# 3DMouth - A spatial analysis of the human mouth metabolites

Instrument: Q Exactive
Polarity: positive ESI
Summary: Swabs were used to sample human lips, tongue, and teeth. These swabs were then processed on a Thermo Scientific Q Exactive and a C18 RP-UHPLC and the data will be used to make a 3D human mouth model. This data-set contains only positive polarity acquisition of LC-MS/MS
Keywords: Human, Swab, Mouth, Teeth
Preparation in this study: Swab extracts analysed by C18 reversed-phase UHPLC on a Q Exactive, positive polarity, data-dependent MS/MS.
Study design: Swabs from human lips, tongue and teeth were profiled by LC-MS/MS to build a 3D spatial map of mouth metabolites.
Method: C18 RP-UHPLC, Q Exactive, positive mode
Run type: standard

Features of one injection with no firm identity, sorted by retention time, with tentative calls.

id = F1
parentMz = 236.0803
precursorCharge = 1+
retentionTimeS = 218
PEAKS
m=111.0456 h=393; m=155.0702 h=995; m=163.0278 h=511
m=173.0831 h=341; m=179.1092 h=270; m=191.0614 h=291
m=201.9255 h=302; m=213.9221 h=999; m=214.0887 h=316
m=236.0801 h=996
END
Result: Fragments with one fitting formula: 111.0456 C6H7O2+. No confident formula. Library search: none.

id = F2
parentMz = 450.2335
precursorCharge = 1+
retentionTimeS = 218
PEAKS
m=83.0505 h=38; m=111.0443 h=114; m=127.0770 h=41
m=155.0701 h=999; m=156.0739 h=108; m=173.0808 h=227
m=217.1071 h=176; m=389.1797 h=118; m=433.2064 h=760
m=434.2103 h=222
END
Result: Likely 1,4,7,14,17,20-hexaoxacyclohexacosane-8,13,21,26-tetrone, O=C1CCCCC(=O)OCCOCCOC(=O)CCCCC(=O)OCCOCCO1 (C20H32O10, [M+NH4]+). (p = 0.74).
Ranked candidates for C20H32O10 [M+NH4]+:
- 0.74 1,4,7,14,17,20-hexaoxacyclohexacosane-8,13,21,26-tetrone, O=C1CCCCC(=O)OCCOCCOC(=O)CCCCC(=O)OCCOCCO1
- 0.26 other
Fragment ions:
- m/z 111.0443 C6H7O2+
- m/z 127.0770 C7H11O2+
- m/z 155.0701 C8H11O3+
- m/z 173.0808 C8H13O4+
- m/z 217.1071 C10H17O5+
- m/z 389.1797 C18H29O9+ (C2H7NO lost)
- m/z 433.2064 C20H33O10+ (NH3 lost)

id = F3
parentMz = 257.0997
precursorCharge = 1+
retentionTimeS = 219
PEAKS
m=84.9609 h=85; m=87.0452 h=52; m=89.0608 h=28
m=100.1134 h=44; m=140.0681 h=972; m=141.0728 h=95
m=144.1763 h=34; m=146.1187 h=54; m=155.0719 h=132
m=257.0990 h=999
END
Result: The ion is C10H18NaO6+. This ion alone may not settle the call.

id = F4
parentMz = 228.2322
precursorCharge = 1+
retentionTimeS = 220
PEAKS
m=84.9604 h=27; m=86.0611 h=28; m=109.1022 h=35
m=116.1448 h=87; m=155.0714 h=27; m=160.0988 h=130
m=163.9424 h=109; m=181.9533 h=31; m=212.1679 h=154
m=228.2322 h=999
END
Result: Ion formula probably C14H30NO+. A better scan would help confirm this.

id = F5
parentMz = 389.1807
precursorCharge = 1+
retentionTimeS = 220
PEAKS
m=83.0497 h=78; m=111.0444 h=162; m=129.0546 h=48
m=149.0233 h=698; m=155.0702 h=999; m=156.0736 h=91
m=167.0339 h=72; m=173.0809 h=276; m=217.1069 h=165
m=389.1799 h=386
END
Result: Tentatively 1,4,7,14,17-pentaoxacyclotricosane-8,13,18,23-tetrone, O=C1CCCCC(=O)OCCOC(=O)CCCCC(=O)OCCOCCO1 (C18H28O9, [M+H]+). (p = 0.65).
Ranked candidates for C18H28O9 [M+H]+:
- 0.65 1,4,7,14,17-pentaoxacyclotricosane-8,13,18,23-tetrone, O=C1CCCCC(=O)OCCOC(=O)CCCCC(=O)OCCOCCO1
- 0.35 other
Fragment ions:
- m/z 83.0497 C5H7O+
- m/z 111.0444 C6H7O2+
- m/z 129.0546 C6H9O3+
- m/z 149.0233 C8H5O3+
- m/z 155.0702 C8H11O3+
- m/z 167.0339 C8H7O4+
- m/z 173.0809 C8H13O4+
- m/z 217.1069 C10H17O5+
- m/z 389.1799 precursor

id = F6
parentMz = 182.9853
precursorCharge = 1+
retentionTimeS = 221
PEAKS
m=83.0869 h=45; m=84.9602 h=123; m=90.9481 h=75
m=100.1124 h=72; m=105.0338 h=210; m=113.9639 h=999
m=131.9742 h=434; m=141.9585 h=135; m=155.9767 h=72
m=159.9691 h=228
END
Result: Reads as inorganic or metal-containing ion. (p = 0.80)

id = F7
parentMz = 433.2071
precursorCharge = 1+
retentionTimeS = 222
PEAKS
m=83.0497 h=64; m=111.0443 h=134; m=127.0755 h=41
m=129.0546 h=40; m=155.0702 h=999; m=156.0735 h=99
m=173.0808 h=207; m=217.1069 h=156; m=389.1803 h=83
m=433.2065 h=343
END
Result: Tentatively 1,4,7,14,17,20-hexaoxacyclohexacosane-8,13,21,26-tetrone, O=C1CCCCC(=O)OCCOCCOC(=O)CCCCC(=O)OCCOCCO1 (C20H32O10, [M+H]+). (p = 0.67).
Ranked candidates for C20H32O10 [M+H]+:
- 0.67 1,4,7,14,17,20-hexaoxacyclohexacosane-8,13,21,26-tetrone, O=C1CCCCC(=O)OCCOCCOC(=O)CCCCC(=O)OCCOCCO1
- 0.33 other
Fragment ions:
- m/z 83.0497 C5H7O+
- m/z 111.0443 C6H7O2+
- m/z 127.0755 C7H11O2+
- m/z 155.0702 C8H11O3+
- m/z 173.0808 C8H13O4+
- m/z 217.1069 C10H17O5+
- m/z 389.1803 C18H29O9+ (C2H4O lost)
- m/z 433.2065 precursor

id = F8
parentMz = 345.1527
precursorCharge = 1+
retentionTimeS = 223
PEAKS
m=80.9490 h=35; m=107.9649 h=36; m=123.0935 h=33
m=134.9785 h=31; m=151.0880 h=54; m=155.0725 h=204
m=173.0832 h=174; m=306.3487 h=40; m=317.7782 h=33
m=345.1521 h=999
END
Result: The ion is C14H26NaO8+. This ion alone may not settle the call.
